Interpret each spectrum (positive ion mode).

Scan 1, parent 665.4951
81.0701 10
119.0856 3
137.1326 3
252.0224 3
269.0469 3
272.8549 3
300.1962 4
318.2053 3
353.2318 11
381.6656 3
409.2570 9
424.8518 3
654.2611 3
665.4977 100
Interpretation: Tentative composition C37H70NaO8+. This scan alone may not settle the call. Retention time: 482 s.
Fragment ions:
81.0701: C6H9+
119.0856: C9H11+
137.1326: C10H17+
353.2318: C20H33O5+
409.2570: C21H38NaO6+
665.4977: precursor

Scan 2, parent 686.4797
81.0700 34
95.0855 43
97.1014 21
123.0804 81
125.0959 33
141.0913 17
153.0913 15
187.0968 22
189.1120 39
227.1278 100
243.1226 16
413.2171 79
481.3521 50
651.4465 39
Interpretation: Fragments with one fitting formula: 153.0913 C9H13O2+, 141.0913 C8H13O2+, 125.0959 C8H13O+, 123.0804 C8H11O+, 97.1014 C7H13+, 95.0855 C7H11+, 81.0700 C6H9+. Retention time: 485 s.

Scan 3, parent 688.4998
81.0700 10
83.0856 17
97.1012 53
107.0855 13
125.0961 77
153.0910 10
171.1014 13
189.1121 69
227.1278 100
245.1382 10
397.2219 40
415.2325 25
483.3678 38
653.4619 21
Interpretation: Tentative composition C37H70NO10+. Retention time: 486 s.
Fragment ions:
81.0700: C6H9+
83.0856: C6H11+
97.1012: C7H13+
107.0855: C8H11+
125.0961: C8H13O+
153.0910: C9H13O2+
171.1014: C9H15O3+
189.1121: C9H17O4+
227.1278: C12H19O4+
245.1382: C12H21O5+
415.2325: C21H35O8+
483.3678: C28H51O6+
653.4619: C37H65O9+ (H2O + NH3 lost)

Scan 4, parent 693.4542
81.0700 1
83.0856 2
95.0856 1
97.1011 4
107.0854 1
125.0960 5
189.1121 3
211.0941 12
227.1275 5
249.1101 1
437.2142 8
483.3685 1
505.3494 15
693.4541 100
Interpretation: Tentative composition C37H66NaO10+. Retention time: 486 s.
Fragment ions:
81.0700: C6H9+
83.0856: C6H11+
95.0856: C7H11+
97.1011: C7H13+
107.0854: C8H11+
125.0960: C8H13O+
189.1121: C9H17O4+
211.0941: C9H16NaO4+
227.1275: C12H19O4+
249.1101: C12H18NaO4+
437.2142: C21H34NaO8+
483.3685: C28H51O6+
505.3494: C28H50NaO6+
693.4541: precursor

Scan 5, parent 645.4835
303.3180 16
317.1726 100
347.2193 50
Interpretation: Tentative composition C36H67O9+. What was isolated is the M+2 isotope of that ion. Retention time: 487 s.

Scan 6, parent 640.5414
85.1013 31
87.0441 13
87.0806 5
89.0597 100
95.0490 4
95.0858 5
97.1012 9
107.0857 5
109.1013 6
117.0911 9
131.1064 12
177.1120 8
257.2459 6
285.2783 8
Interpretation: Fragments with one fitting formula: 131.1064 C7H15O2+, 117.0911 C6H13O2+, 109.1013 C8H13+, 107.0857 C8H11+, 97.1012 C7H13+, 89.0597 C4H9O2+, 87.0441 C4H7O2+, 85.1013 C6H13+. Often a marker: 89.0597 (polyethylene glycol unit); isomers are possible. Ranked ion formulas (unconfirmed): C40H70N3O3+, score 0.08. Retention time: 488 s.

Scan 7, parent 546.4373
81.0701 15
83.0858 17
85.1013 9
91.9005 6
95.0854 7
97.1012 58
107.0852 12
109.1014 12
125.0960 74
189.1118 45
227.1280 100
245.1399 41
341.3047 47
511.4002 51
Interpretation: C30H60NO7+; most likely C30H56O7 as [M+NH4]+. No structure assigned. Retention time: 490 s.
Fragment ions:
81.0701: C6H9+
83.0858: C6H11+
85.1013: C6H13+
95.0854: C7H11+
97.1012: C7H13+
107.0852: C8H11+
109.1014: C8H13+
125.0960: C8H13O+
189.1118: C9H17O4+
227.1280: C12H19O4+
341.3047: C21H41O3+
511.4002: C30H55O6+ (H2O + NH3 lost)

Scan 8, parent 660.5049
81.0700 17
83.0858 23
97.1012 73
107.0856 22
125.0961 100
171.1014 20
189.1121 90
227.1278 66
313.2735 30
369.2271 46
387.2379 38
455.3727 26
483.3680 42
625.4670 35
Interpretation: Tentative composition C36H70NO9+. Retention time: 491 s.
Fragment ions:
81.0700: C6H9+
83.0858: C6H11+
97.1012: C7H13+
107.0856: C8H11+
125.0961: C8H13O+
171.1014: C9H15O3+
189.1121: C9H17O4+
227.1278: C12H19O4+
313.2735: C19H37O3+
387.2379: C20H35O7+
455.3727: C27H51O5+
483.3680: C28H51O6+
625.4670: C36H65O8+ (H2O + NH3 lost)

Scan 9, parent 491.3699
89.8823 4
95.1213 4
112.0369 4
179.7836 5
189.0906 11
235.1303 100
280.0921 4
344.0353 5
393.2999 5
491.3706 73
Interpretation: C28H52NaO5+; most likely C28H52O5 as [M+Na]+. No structure assigned. This scan alone may not settle the call. Retention time: 493 s.
Fragment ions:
189.0906: C12H13O2+
235.1303: C12H20NaO3+
393.2999: C24H41O4+ (C4H11NaO lost)
491.3706: precursor

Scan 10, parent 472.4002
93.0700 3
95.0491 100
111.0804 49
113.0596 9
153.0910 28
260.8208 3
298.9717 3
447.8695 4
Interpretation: Ranked ion formulas (unconfirmed): C27H54NO5+, score 0.72. Under C27H54NO5+: fragment formulas: 153.0910 C9H13O2+, 113.0596 C6H9O2+, 111.0804 C7H11O+, 95.0491 C6H7O+. Retention time: 495 s.

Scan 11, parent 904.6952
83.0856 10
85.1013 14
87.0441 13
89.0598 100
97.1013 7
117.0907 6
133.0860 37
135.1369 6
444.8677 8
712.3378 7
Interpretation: C46H98NO15+; most likely C46H94O15 as [M+NH4]+. No structure assigned. Class: Organooxygen compounds. Retention time: 495 s.
Fragment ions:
83.0856: C6H11+
85.1013: C6H13+
87.0441: C4H7O2+
89.0598: C4H9O2+
97.1013: C7H13+
117.0907: C6H13O2+
133.0860: C6H13O3+
Structure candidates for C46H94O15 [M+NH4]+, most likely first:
CCCCCCCCCCCCCCCCCCOCCOCCOCCOCCOCCOCCOCCOCCOCCOCCOCCOCCOCCOCCO, p=48%
not listed, p=52%

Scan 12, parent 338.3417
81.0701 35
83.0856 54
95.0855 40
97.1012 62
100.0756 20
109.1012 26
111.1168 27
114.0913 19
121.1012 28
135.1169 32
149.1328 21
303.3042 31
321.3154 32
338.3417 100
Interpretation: C22H44NO+; most likely C22H43NO as [M+H]+. No structure assigned. Class: Fatty Acyls. Retention time: 497 s.
Fragment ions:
81.0701: C6H9+
83.0856: C6H11+
95.0855: C7H11+
97.1012: C7H13+
100.0756: C5H10NO+
109.1012: C8H13+
111.1168: C8H15+
114.0913: C6H12NO+
121.1012: C9H13+
135.1169: C10H15+
149.1328: C11H17+
303.3042: C22H39+ (H2O + NH3 lost)
321.3154: C22H41O+ (NH3 lost)
338.3417: precursor

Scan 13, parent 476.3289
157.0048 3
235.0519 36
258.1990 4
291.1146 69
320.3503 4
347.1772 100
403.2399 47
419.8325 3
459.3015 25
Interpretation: [M+NH4]+ of C28H43O3P; best candidate, uncertain: bis(2,4-ditert-butylphenyl) hydrogen phosphite, CC(C)(C)c1ccc(OP(O)Oc2ccc(C(C)(C)C)cc2C(C)(C)C)c(C(C)(C)C)c1. Class: Benzene and substituted derivatives. Retention time: 502 s.
Fragment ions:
235.0519: C12H12O3P+
291.1146: C16H20O3P+
347.1772: C20H28O3P+
403.2399: C24H36O3P+ (C4H11N lost)
459.3015: C28H44O3P+ (NH3 lost)
Structure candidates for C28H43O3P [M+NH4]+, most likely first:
bis(2,4-ditert-butylphenyl) hydrogen phosphite, CC(C)(C)c1ccc(OP(O)Oc2ccc(C(C)(C)C)cc2C(C)(C)C)c(C(C)(C)C)c1, p=56%
not listed, p=44%

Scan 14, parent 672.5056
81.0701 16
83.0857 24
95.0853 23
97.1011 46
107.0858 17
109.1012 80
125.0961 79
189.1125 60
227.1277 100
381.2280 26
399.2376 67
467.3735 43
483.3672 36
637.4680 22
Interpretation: Tentative composition C37H70NO9+. Retention time: 505 s.
Fragment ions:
81.0701: C6H9+
83.0857: C6H11+
95.0853: C7H11+
97.1011: C7H13+
107.0858: C8H11+
109.1012: C8H13+
125.0961: C8H13O+
189.1125: C9H17O4+
227.1277: C12H19O4+
399.2376: C21H35O7+
467.3735: C28H51O5+
483.3672: C28H51O6+
637.4680: C37H65O8+ (H2O + NH3 lost)

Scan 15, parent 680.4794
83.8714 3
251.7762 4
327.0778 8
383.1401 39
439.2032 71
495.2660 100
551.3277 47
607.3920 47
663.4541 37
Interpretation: Likely Tris(2,4-di-tert-butylphenyl)phosphate, CC(C)(C)c1ccc(OP(=O)(Oc2ccc(C(C)(C)C)cc2C(C)(C)C)Oc2ccc(C(C)(C)C)cc2C(C)(C)C)c(C(C)(C)C)c1 (C42H63O4P, [M+NH4]+). Retention time: 516 s.
Fragment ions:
327.0778: C18H16O4P+
383.1401: C22H24O4P+
439.2032: C26H32O4P+
495.2660: C30H40O4P+
551.3277: C34H48O4P+
607.3920: C38H56O4P+ (C4H11N lost)
663.4541: C42H64O4P+ (NH3 lost)
Structure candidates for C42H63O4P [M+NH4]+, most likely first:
Tris(2,4-di-tert-butylphenyl)phosphate, CC(C)(C)c1ccc(OP(=O)(Oc2ccc(C(C)(C)C)cc2C(C)(C)C)Oc2ccc(C(C)(C)C)cc2C(C)(C)C)c(C(C)(C)C)c1, p=84%
not listed, p=16%

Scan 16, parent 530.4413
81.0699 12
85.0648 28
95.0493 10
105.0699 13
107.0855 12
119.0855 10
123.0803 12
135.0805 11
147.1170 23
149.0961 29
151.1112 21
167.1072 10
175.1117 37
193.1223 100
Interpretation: C30H60NO6+; most likely C30H56O6 as [M+NH4]+. No structure assigned. Retention time: 516 s.
Fragment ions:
81.0699: C6H9+
85.0648: C5H9O+
95.0493: C6H7O+
105.0699: C8H9+
107.0855: C8H11+
119.0855: C9H11+
123.0803: C8H11O+
135.0805: C9H11O+
147.1170: C11H15+
149.0961: C10H13O+
151.1112: C10H15O+
167.1072: C10H15O2+
175.1117: C12H15O+
193.1223: C12H17O2+

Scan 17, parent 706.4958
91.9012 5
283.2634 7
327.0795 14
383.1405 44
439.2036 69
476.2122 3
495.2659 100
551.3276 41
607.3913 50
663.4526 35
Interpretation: Ranked ion formulas (unconfirmed): C44H69NO4P+, score 0.18. Retention time: 518 s.

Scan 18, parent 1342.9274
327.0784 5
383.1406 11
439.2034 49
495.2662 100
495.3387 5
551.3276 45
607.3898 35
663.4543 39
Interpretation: [2M+NH4]+ of C42H63O4P; best candidate, uncertain: Tris(2,4-di-tert-butylphenyl)phosphate, CC(C)(C)c1ccc(OP(=O)(Oc2ccc(C(C)(C)C)cc2C(C)(C)C)Oc2ccc(C(C)(C)C)cc2C(C)(C)C)c(C(C)(C)C)c1. Another ion of the same compound would help confirm this. Retention time: 519 s.
Fragment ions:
327.0784: C18H16O4P+
383.1406: C22H24O4P+
439.2034: C26H32O4P+
495.2662: C30H40O4P+

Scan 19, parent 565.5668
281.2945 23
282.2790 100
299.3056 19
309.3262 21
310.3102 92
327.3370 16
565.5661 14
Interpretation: [M+H]+ of C36H72N2O2; probably N-[2-(hexadecanoylamino)ethyl]octadecanamide, CCCCCCCCCCCCCCCCCC(=O)NCCNC(=O)CCCCCCCCCCCCCCC or a near isomer. Retention time: 520 s.
Fragment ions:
281.2945: C18H37N2+
282.2790: C18H36NO+
299.3056: C18H39N2O+
309.3262: C20H41N2+
310.3102: C20H40NO+
327.3370: C20H43N2O+
565.5661: precursor
Structure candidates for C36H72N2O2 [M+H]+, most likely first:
N-[2-(hexadecanoylamino)ethyl]octadecanamide, CCCCCCCCCCCCCCCCCC(=O)NCCNC(=O)CCCCCCCCCCCCCCC, p=73%
not listed, p=27%

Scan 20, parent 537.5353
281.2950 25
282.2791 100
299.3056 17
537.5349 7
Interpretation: [M+H]+ of C34H68N2O2; probably N-[2-(hexadecanoylamino)ethyl]hexadecanamide, CCCCCCCCCCCCCCCC(=O)NCCNC(=O)CCCCCCCCCCCCCCC or a near isomer. Retention time: 528 s.
Fragment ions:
281.2950: C18H37N2+
282.2791: C18H36NO+
299.3056: C18H39N2O+
537.5349: precursor
Structure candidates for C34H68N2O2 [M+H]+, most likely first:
N-[2-(hexadecanoylamino)ethyl]hexadecanamide, CCCCCCCCCCCCCCCC(=O)NCCNC(=O)CCCCCCCCCCCCCCC, p=73%
2-hexyl-N-[2-(2-hexyldecanoylamino)ethyl]decanamide, CCCCCCCCC(CCCCCC)C(=O)NCCNC(=O)C(CCCCCC)CCCCCCCC, p=4%
not listed, p=23%

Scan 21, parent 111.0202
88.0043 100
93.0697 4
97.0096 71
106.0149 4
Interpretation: Tentative composition C2H8O3P+. This scan alone may not settle the call. Much of the strong signal is not assigned to this ion. Retention time: 538 s.

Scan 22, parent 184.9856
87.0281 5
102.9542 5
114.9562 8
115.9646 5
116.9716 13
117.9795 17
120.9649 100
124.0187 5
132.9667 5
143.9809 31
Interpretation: Reads as inorganic or metal-containing ion. Retention time: 546 s.

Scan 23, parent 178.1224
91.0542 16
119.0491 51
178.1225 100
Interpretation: Ion formula C11H16NO+; adduct and structure open. Retention time: 582 s.
Fragment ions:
91.0542: C7H7+ (C4H9NO lost)
119.0491: C8H7O+ (C3H9N lost)
178.1225: precursor
Structure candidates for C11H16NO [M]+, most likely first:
trimethyl(phenacyl)azanium, C[N+](C)(C)CC(=O)c1ccccc1, p=28%
(2-formylphenyl)methyl-trimethylazanium, C[N+](C)(C)Cc1ccccc1C=O, p=18%
[(E)-2-(4-hydroxyphenyl)ethenyl]-trimethylazanium, C[N+](C)(C)C=Cc1ccc(O)cc1, p=13%
trimethyl-(4-methylbenzoyl)azanium, Cc1ccc(C(=O)[N+](C)(C)C)cc1, p=5%
not listed, p=36%

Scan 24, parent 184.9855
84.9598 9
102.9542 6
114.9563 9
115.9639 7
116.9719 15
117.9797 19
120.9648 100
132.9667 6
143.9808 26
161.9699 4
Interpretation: Reads as inorganic or metal-containing ion. This scan alone may not settle the call. Retention time: 584 s.

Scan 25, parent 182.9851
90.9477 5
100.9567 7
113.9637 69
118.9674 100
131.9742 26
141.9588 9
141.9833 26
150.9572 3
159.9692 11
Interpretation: Reads as inorganic or metal-containing ion. Retention time: 585 s.

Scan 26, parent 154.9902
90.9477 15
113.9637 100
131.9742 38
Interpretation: Reads as inorganic or metal-containing ion. Retention time: 585 s.

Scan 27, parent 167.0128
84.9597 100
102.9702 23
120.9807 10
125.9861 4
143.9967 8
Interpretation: Reads as inorganic or metal-containing ion. Retention time: 586 s.

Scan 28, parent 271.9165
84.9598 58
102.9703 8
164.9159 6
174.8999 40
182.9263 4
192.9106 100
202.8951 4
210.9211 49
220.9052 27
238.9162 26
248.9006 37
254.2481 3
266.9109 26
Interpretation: Reads as inorganic or metal-containing ion. Retention time: 586 s.

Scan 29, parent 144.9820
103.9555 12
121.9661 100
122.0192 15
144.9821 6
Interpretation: Reads as inorganic or metal-containing ion. Retention time: 588 s.

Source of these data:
Species named by the depositors: Homo sapiens
Mass spectrometer: Q Exactive
Material: surface swab
Setting: house
Extract: ethanol
Project: Homechem LCMS data
